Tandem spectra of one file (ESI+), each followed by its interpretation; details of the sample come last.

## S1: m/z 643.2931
215.1423 = 1, 223.0517 = 3, 271.2044 = 2 C19H27O+, 279.1147 = 3, 297.1241 = 1, 335.1754 = 2, 397.0605 = 2 C17H19O7P2+, 433.1511 = 1, 453.1220 = 7, 509.1845 = 19, 565.2463 = 5, 621.3088 = 12, 643.2900 = 100 C33H50NaO7P2+ precursor
Best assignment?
Ion C33H50NaO7P2+, likely [M+Na]+ of C33H50O7P2; structure open. (p = 0.72). Retention 280 s.
Ranked candidates for C33H50O7P2 [M+Na]+: CC(C)(C)c1ccc(OP2(=O)CC3(CO2)COP(=O)(Oc2ccc(C(C)(C)C)cc2C(C)(C)C)OC3)c(C(C)(C)C)c1 (in silico): 0.09; CC(C)(C)c1ccc(OP2OCC3(CO2)COP(=O)(Oc2ccc(C(C)(C)C)cc2C(C)(C)C)OC3)c(C(C)(C)C)c1: 0.07; none of these: 0.84

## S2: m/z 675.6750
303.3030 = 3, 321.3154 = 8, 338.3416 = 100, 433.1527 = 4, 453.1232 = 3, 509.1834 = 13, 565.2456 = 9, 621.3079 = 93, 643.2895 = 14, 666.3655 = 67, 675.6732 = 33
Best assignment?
Ion formula C44H87N2O2+; adduct and structure open. Some main peaks are unassigned, so the spectrum may be mixed. Retention 281 s.

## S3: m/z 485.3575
149.0233 = 10 C8H5O3+, 191.0718 = 5, 209.0790 = 3, 301.1415 = 8 C16H22NaO4+, 338.3432 = 3, 350.2135 = 3, 350.3380 = 4, 352.3562 = 10, 391.2841 = 29 C24H39O4+ loss of C5H11Na, 413.2643 = 100 C24H38NaO4+ loss of C5H12, 425.3364 = 29 C27H46NaO2+ loss of C2H4O2, 441.2935 = 17, 441.3218 = 4, 441.3928 = 7, 478.3865 = 36, 485.3607 = 30 C29H50NaO4+ precursor
What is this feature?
Best ion formula, uncertain: C29H50NaO4+. This ion alone may not settle the call. (p = 0.65). Retention 305 s.

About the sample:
Species: Homo sapiens
Sample metadata: material: plasma
Study: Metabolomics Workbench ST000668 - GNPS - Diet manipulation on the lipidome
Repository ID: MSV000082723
